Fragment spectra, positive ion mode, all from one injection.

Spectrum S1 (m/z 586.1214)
557.117	3
545.103	2
403.081	2
401.064	3
349.077	7	C13H17O11+
340.071	2
331.069	2
305.065	3
289.070	3
287.057	7	C12H15O6S+
286.064	2
285.057	3
283.059	5	C16H11O5+
275.054	3
273.056	4
272.068	3
271.059	9	C15H11O5+
269.045	2
248.063	2
247.060	5	C13H11O5+
245.045	3
208.045	2
179.030	2
165.058	2
163.037	8
154.021	16
153.018	100	C7H5O4+
151.038	3
147.102	2
147.046	4
139.038	12	C7H7O3+
127.038	10	C6H7O3+
124.048	4
123.044	15	C7H7O2+
111.007	2
91.113	2
Assignment: Best ion formula, uncertain: C24H28NO14S+. This scan alone may not settle the call. Estimated probability 0.71. RT 6.6 min.

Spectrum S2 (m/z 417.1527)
417.154	40	C22H25O8+ precursor
388.143	3
387.144	11	C21H23O7+ (loss of CH2O)
371.118	2
363.405	2
339.088	3
235.103	3
234.086	3
233.081	4	C13H13O4+ (loss of C9H12O4)
205.085	8	C12H13O3+
182.051	4
181.049	32	C9H9O4+
174.062	2
173.059	6	C11H9O2+
171.065	2
168.073	9
167.070	100	C9H11O3+
165.018	2
159.080	2
159.040	2
155.060	12
153.051	4
152.044	4
151.039	2
149.031	2
148.053	2
145.064	10
127.054	2
123.043	9	C7H7O2+
117.068	4
115.055	6
107.049	3
106.041	6
105.032	2
80.040	2
62.980	2
Assignment: Best ion formula, uncertain: C22H25O8+. This spectrum alone may not be enough to confirm it. Estimated probability 0.57. RT 6.5 min.

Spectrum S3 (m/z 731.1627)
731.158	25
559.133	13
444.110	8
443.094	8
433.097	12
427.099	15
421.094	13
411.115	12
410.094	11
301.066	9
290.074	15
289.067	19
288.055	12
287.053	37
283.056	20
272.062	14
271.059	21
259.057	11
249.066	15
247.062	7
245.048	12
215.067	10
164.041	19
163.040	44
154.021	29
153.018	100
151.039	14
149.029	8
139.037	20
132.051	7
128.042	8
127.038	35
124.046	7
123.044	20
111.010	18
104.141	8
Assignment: Low-mass fragments fit 123.044 C7H7O2+. No formula scored well. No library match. RT 6.5 min.

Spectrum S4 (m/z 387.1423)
387.143	38	C21H23O7+ precursor
359.133	4
357.139	15
285.069	5
235.073	7
233.082	6
183.062	8
181.046	35
167.082	8
160.049	5
153.052	6
146.074	9
137.059	100	C8H9O2+
133.074	5
127.054	7	C10H7+
121.029	8
117.070	10	C9H9+
94.040	10
Assignment: Ion formula C21H23O7+; adduct and structure open. This scan alone may not settle the call. Estimated probability 0.92. RT 6.5 min.

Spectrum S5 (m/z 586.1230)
579.111	5
434.088	4
419.077	6	C23H15O8+ (loss of CH13NO6S)
415.109	5	C14H23O14+ (loss of C10H5NS)
405.063	8	C19H17O8S+ (loss of C5H11NO6)
393.062	6
349.088	5	C21H17O3S+
340.079	9	C22H14NOS+
309.070	4
299.055	6	C16H11O6+
297.072	4
287.056	7	C15H11O6+
283.057	6	C20H11S+
273.062	5
272.067	4
271.060	12	C15H11O5+
269.045	9	C15H9O5+
262.095	4
261.076	5	C14H13O5+
259.062	8
247.056	6
241.051	5
210.036	4
191.033	5	C10H7O4+
177.019	4
165.053	15
163.038	17
154.021	11
153.018	100	C7H5O4+
147.042	6
139.039	7	C7H7O3+
135.041	5
127.040	11	C6H7O3+
125.021	4
123.043	25
111.009	4
Assignment: Best ion formula, uncertain: C24H28NO14S+. This scan alone may not settle the call. Estimated probability 0.66. RT 6.5 min.

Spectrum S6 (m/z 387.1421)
387.143	36	C21H23O7+ precursor
358.141	17	C20H22O6+•
357.137	14
329.033	5
265.135	3
258.097	5
254.053	6
235.096	4
233.087	4
203.066	5
188.963	5
183.049	6	C5H11O7+
182.050	3
181.050	30	C9H9O4+
167.073	21
165.054	7	C9H9O3+
152.166	6
151.038	4	C8H7O3+
147.111	7
139.064	8
138.066	5
137.059	100	C8H9O2+
122.034	27
110.038	7
103.053	10
88.056	7
72.079	8
Assignment: Ion C21H23O7+, likely [M+H]+ of C21H22O7; structure open. Estimated probability 0.79. RT 6.5 min.

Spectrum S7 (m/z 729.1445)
729.152	4	C37H29O16+ precursor
619.111	5
579.116	4
559.120	9	C30H23O11+ (loss of C7H6O5)
450.085	4
443.091	9	C29H15O5+
441.076	4
439.102	5	C23H19O9+
433.089	4	C24H17O8+
419.075	4	C23H15O8+
409.095	6
407.074	4	C22H15O8+
391.084	6
315.049	4	C16H11O7+
295.057	5
290.075	5
289.070	14	C15H13O6+
288.057	5
287.054	25	C15H11O6+
283.066	5	C9H15O10+
275.057	10
271.059	26	C15H11O5+
257.046	4
248.061	7
247.059	24	C13H11O5+
246.051	4
245.045	18	C13H9O5+
233.053	4
179.047	3
163.037	13
154.022	10
153.018	100	C7H5O4+
139.038	7	C7H7O3+
135.044	5	C8H7O2+
127.038	20	C6H7O3+
123.044	21	C7H7O2+
Assignment: Ion C37H29O16+, likely [M+H]+ of C37H28O16; structure open. Estimated probability 0.79. RT 6.5 min.

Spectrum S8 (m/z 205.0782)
177.086	8
166.040	11
165.040	12
164.039	100	C8H8N2S+•
163.054	4
163.030	24
150.024	6
136.019	5
130.985	7
130.041	7
106.067	7
105.053	5
104.051	6
96.042	7
78.047	10	C6H6+•
77.039	9	C6H5+ (loss of C5H8N2S)
69.895	14
Assignment: Ion C11H13N2S+, likely [M+H]+ of C11H12N2S; structure open. This scan alone may not settle the call. Estimated probability 0.72. RT 6.5 min.
Structure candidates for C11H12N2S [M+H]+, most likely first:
  19% 1-methyl-2-prop-2-enylsulfanylbenzimidazole, C=CCSc1nc2ccccc2n1C
  81% not listed

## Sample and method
Sample origin: Nepenthes x ventrata
Mass spectrometer: Bruker Daltonics maXis series
Preparation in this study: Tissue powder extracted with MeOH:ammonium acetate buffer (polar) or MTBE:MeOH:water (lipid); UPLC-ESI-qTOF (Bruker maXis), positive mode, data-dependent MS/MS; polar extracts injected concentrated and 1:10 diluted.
Sample metadata: time: 72 h; treatment: untreated (no prey); extract: polar (methanol buffer); material: leaf blade; method: concentrated injection, positive mode
Data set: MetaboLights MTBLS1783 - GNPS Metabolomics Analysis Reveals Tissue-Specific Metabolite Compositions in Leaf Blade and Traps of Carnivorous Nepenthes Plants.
Tags: GNPS Metabolomics MetaboLights
